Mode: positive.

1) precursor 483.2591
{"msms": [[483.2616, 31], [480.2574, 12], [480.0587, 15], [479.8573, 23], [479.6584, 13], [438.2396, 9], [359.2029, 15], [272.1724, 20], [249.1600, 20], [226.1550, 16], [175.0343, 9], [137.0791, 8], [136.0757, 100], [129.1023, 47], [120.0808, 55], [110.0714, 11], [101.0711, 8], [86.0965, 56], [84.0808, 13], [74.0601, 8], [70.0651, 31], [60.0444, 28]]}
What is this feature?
Small ions: 136.0757 C8H10NO+, 129.1023 C6H13N2O+, 120.0808 C8H10N+, 110.0714 C5H8N3+, 101.0711 C4H9N2O+, 86.0965 C5H12N+, 84.0808 C5H10N+, 74.0601 C3H8NO+, 70.0651 C4H8N+, 60.0444 C2H6NO+. Commonly read as 136.0757 (tyrosine immonium), 120.0808 (phenylalanine immonium), 86.0965 (leucine or isoleucine immonium), though other structures fit.
